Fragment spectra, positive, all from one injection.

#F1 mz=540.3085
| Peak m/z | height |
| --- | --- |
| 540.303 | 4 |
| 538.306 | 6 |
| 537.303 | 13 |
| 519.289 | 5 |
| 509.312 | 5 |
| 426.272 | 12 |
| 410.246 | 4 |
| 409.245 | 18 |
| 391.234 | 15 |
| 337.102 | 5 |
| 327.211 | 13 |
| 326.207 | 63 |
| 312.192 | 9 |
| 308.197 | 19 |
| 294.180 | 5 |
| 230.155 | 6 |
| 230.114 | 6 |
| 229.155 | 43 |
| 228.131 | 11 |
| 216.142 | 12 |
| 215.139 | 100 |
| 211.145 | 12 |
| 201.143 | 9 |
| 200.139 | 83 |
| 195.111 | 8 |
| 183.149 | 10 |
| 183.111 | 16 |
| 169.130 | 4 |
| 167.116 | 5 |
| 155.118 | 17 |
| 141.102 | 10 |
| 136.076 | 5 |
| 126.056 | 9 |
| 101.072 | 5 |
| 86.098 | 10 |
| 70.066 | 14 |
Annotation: Fragments with one fitting formula: 155.118 C8H15N2O+, 126.056 C6H8NO2+. No formula scored well. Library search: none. Observed at 4.0 min.

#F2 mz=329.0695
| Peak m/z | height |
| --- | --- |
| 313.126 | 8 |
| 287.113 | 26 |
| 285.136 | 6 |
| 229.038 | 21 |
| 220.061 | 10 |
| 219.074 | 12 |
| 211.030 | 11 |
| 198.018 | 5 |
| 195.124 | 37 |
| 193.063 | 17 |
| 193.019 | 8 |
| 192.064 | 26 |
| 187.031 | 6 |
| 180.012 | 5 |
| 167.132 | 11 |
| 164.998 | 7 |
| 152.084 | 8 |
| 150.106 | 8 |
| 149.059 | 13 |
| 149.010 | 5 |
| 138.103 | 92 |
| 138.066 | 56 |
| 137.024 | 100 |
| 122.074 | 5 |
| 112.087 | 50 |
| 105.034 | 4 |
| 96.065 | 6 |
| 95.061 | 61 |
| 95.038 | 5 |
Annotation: Fragments with one fitting formula: 138.066 C6H8N3O+, 112.087 C5H10N3+, 95.061 C5H7N2+. No formula scored well. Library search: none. Observed at 3.7 min.

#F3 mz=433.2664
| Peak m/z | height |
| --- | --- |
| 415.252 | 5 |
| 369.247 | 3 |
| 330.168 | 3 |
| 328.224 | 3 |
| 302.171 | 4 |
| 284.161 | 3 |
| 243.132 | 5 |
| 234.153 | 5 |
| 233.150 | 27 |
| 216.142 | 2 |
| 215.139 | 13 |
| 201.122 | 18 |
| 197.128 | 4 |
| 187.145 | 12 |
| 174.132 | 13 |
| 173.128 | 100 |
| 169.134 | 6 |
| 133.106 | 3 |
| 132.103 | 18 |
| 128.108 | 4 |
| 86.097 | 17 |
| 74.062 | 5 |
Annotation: Fragments with one fitting formula: 169.134 C9H17N2O+, 132.103 C6H14NO2+, 86.097 C5H12N+. Often a marker: 86.097 (leucine or isoleucine immonium); isomers are possible. Candidate ion formulas, none certain: C19H37N4O7+ (score 0.14, explains 67%). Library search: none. Observed at 3.7 min.

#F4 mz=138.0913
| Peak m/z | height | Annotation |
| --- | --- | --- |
| 122.069 | 4 |  |
| 121.064 | 62 | C8H9O+ (NH3 lost) |
| 121.042 | 5 |  |
| 120.055 | 2 |  |
| 119.050 | 4 |  |
| 118.065 | 3 |  |
| 107.049 | 7 |  |
| 106.048 | 8 |  |
| 105.045 | 100 |  |
| 104.058 | 7 |  |
| 103.055 | 95 | C8H7+ (H2O + NH3 lost) |
| 102.047 | 7 |  |
| 96.054 | 4 |  |
| 95.050 | 43 | C6H7O+ (C2H5N lost) |
| 94.043 | 6 |  |
| 93.070 | 17 | C7H9+ (CH3NO lost) |
| 92.058 | 5 |  |
| 91.055 | 65 | C7H7+ (CH5NO lost) |
| 78.045 | 4 |  |
| 77.040 | 27 | C6H5+ (C2H7NO lost) |
Annotation: The ion is C8H12NO+. Likely class: Benzene and substituted derivatives. Observed at 0.4 min.

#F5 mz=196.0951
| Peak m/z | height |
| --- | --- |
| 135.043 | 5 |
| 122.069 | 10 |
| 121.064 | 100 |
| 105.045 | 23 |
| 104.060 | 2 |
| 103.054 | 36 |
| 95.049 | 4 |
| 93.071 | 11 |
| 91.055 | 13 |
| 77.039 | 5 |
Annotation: Fragments with one fitting formula: 103.054 C8H7+. No formula scored well. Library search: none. Observed at 3.1 min.

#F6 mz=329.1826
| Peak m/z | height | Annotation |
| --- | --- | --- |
| 201.083 | 10 |  |
| 200.101 | 7 |  |
| 187.127 | 7 |  |
| 186.124 | 100 | C8H16N3O2+ |
| 183.149 | 13 | C10H19N2O+ |
| 170.101 | 6 |  |
| 169.097 | 41 | C8H13N2O2+ |
| 152.070 | 11 | C8H10NO2+ |
| 149.061 | 7 |  |
| 142.106 | 5 |  |
| 141.103 | 51 | C7H13N2O+ |
| 128.090 | 10 |  |
| 127.087 | 53 | C6H11N2O+ |
| 124.079 | 11 |  |
| 116.070 | 31 | C5H10NO2+ |
| 110.023 | 5 |  |
| 98.024 | 8 | C4H4NO2+ |
| 96.083 | 6 |  |
| 86.098 | 11 |  |
| 72.081 | 14 | C4H10N+ |
Annotation: Tentatively Asn-Val-Pro, CC(C)C(NC(=O)C(N)CC(N)=O)C(=O)N1CCCC1C(=O)O or a related isomer (C14H24N4O5, [M+H]+). Likely class: Carboxylic acids and derivatives. Observed at 0.7 min.
Ranked candidates for C14H24N4O5 [M+H]+: Asn-Val-Pro, CC(C)C(NC(=O)C(N)CC(N)=O)C(=O)N1CCCC1C(=O)O, p=0.41 | none of these, p=0.59

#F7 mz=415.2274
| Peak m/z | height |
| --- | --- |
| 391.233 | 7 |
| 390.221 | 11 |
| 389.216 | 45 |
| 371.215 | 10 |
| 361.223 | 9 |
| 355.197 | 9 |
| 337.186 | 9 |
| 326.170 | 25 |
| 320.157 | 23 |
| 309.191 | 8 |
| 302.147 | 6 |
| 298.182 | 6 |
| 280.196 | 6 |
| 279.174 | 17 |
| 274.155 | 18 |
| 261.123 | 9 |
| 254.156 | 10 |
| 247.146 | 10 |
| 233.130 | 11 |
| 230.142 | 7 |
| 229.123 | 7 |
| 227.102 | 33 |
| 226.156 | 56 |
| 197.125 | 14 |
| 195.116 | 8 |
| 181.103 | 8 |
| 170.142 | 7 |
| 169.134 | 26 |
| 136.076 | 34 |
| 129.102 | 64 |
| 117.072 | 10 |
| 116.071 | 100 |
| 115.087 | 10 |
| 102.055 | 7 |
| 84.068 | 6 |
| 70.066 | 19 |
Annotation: Fragments with one fitting formula: 136.076 C8H10NO+, 116.071 C5H10NO2+, 102.055 C4H8NO2+. Often a marker: 136.076 (tyrosine immonium); isomers are possible. No formula scored well. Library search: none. Observed at 3.3 min.

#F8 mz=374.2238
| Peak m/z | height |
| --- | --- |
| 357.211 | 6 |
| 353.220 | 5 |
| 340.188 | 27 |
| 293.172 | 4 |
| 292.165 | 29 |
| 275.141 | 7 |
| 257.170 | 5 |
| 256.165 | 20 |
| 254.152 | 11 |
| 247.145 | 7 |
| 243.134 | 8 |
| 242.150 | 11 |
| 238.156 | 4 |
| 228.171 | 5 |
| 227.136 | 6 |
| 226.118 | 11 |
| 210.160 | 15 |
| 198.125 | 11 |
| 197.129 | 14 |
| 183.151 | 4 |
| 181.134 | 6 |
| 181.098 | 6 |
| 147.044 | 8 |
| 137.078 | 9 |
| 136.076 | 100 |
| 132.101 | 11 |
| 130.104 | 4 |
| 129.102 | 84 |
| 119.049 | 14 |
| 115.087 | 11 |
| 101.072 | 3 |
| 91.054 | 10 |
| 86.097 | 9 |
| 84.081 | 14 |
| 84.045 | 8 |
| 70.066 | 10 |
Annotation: Fragments with one fitting formula: 136.076 C8H10NO+, 129.102 C6H13N2O+, 115.087 C5H11N2O+, 91.054 C7H7+, 86.097 C5H12N+, 84.081 C5H10N+, 84.045 C4H6NO+. Often a marker: 136.076 (tyrosine immonium); isomers are possible. No formula scored well. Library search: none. Observed at 3.7 min.

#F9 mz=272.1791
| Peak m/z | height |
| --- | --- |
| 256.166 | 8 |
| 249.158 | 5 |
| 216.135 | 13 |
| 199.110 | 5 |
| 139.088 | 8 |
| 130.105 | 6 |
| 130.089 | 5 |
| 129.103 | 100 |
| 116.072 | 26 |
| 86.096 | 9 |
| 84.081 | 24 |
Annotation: Fragments with one fitting formula: 129.103 C6H13N2O+, 86.096 C5H12N+, 84.081 C5H10N+. Often a marker: 84.081 (lysine or pipecolate immonium); isomers are possible. No formula scored well. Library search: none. Observed at 2.8 min.

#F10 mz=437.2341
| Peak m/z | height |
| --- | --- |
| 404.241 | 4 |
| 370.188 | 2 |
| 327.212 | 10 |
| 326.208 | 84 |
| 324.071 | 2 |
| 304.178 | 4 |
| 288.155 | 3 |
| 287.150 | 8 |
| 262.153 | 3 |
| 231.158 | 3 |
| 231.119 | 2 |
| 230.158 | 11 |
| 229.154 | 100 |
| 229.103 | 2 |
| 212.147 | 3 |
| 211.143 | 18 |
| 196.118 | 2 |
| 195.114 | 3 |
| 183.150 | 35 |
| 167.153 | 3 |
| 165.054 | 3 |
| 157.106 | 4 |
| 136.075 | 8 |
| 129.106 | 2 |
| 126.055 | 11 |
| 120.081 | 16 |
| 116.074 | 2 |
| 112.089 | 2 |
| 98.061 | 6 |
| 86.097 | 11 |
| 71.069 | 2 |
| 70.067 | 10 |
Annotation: Fragments with one fitting formula: 126.055 C6H8NO2+, 120.081 C8H10N+. Often a marker: 120.081 (phenylalanine immonium); isomers are possible. No formula scored well. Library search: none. Observed at 3.9 min.

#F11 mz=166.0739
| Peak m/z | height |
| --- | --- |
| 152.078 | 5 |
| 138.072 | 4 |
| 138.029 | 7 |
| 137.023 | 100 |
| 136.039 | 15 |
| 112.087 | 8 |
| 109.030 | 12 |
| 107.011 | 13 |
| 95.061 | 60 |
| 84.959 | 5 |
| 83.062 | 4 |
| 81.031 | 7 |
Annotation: Fragments with one fitting formula: 95.061 C5H7N2+. No formula scored well. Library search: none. Observed at 3.7 min.

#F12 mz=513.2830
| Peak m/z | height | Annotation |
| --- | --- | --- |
| 400.202 | 5 | C25H26N3O2+ |
| 382.188 | 11 | C20H24N5O3+ |
| 264.144 | 12 |  |
| 263.138 | 50 | C12H17N5O2+• |
| 252.151 | 7 |  |
| 251.150 | 54 | C12H19N4O2+ |
| 244.134 | 5 | C15H18NO2+ |
| 235.123 | 10 | C16H15N2+ |
| 234.124 | 33 | C12H16N3O2+ |
| 223.156 | 28 | C11H19N4O+ |
| 214.124 | 13 |  |
| 213.123 | 100 | C10H17N2O3+ |
| 200.147 | 6 |  |
| 199.144 | 21 | C10H19N2O2+ |
| 197.131 | 6 |  |
| 178.134 | 18 | C10H16N3+ |
| 171.150 | 27 | C9H19N2O+ |
| 167.062 | 10 |  |
| 166.061 | 59 | C7H8N3O2+ |
| 116.071 | 8 | C5H10NO2+ |
| 110.071 | 38 | C5H8N3+ |
| 70.068 | 6 |  |
Annotation: C26H37N6O5+; most likely C26H36N6O5 as [M+H]+. No structure assigned. Observed at 3.3 min.
Ranked candidates for C26H36N6O5 [M+H]+: Angiotensin I/II (5-8), CCC(C)C(N)C(=O)NC(Cc1cnc[nH]1)C(=O)N1CCCC1C(=O)NC(Cc1ccccc1)C(=O)O, p=0.16 | CC(C)CC(N)C(=O)NC(Cc1cnc[nH]1)C(=O)NC(Cc1ccccc1)C(=O)N1CCCC1C(=O)O (in silico), p=0.03 | none of these, p=0.81

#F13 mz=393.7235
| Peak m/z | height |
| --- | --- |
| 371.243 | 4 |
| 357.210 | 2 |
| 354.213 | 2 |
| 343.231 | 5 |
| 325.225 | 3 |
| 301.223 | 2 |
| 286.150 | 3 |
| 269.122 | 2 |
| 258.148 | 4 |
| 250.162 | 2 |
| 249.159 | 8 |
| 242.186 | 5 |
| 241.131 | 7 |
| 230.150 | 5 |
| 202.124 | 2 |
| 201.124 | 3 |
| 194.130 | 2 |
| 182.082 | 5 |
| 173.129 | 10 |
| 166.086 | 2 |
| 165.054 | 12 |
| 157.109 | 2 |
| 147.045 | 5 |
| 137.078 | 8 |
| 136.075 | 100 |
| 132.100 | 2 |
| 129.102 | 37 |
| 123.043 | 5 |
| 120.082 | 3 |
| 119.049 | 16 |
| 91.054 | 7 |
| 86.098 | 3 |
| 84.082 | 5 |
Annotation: Fragments with one fitting formula: 129.102 C6H13N2O+, 91.054 C7H7+. No formula scored well. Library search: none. Observed at 3.4 min.

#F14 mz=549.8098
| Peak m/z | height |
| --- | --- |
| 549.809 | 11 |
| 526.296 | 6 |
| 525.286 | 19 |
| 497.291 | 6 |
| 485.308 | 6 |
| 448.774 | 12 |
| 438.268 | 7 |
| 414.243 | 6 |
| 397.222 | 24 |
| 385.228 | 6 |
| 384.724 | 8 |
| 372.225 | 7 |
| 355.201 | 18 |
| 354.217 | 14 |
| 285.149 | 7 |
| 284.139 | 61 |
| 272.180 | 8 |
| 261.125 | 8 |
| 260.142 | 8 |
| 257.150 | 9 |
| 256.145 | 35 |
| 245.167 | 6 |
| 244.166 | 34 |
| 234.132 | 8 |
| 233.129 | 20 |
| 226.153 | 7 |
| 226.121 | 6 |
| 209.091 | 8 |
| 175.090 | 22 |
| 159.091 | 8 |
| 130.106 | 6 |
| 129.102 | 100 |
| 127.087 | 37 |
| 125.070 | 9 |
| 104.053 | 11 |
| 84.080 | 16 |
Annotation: Fragments with one fitting formula: 159.091 C10H11N2+, 127.087 C6H11N2O+, 84.080 C5H10N+. Often a marker: 84.080 (lysine or pipecolate immonium); isomers are possible. No formula scored well. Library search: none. Observed at 3.5 min.

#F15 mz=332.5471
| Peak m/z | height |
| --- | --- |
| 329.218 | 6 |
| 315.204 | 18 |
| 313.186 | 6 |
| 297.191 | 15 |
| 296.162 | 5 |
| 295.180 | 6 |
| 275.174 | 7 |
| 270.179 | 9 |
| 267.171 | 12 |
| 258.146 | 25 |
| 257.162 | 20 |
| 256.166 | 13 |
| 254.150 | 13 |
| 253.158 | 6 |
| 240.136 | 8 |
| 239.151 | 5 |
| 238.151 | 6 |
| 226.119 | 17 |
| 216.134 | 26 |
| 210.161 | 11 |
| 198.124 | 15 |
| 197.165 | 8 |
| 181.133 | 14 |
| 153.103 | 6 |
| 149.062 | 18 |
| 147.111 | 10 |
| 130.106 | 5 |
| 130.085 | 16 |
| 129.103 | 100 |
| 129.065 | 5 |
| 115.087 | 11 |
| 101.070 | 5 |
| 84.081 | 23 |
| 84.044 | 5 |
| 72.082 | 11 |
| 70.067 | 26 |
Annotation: Fragments with one fitting formula: 129.103 C6H13N2O+, 115.087 C5H11N2O+, 101.070 C4H9N2O+, 84.081 C5H10N+. Often a marker: 84.081 (lysine or pipecolate immonium); isomers are possible. No formula scored well. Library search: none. Observed at 3.1 min.

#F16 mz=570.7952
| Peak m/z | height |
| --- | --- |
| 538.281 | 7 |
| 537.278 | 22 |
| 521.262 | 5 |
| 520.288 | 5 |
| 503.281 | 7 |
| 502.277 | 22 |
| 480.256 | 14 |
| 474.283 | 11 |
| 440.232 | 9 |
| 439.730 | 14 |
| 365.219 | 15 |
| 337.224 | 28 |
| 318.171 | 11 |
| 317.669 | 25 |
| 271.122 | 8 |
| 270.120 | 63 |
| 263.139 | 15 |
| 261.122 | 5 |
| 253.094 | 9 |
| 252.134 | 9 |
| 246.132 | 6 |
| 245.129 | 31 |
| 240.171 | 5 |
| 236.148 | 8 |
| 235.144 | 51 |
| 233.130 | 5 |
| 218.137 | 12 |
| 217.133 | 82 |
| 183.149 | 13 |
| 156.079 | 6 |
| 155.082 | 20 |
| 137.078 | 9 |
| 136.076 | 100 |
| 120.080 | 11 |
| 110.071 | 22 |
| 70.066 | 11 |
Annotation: Fragments with one fitting formula: 155.082 C7H11N2O2+, 136.076 C8H10NO+, 120.080 C8H10N+, 110.071 C5H8N3+. Often a marker: 136.076 (tyrosine immonium), 110.071 (histidine immonium); isomers are possible. No formula scored well. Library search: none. Observed at 3.9 min.

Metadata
Source given for the study: food metagenome
Acquired on: maXis
Method: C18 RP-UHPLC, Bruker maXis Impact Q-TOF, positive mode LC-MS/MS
Material: food and beverage
Extract: ethanol
Project: Global Foodomics dataset 3500
MassIVE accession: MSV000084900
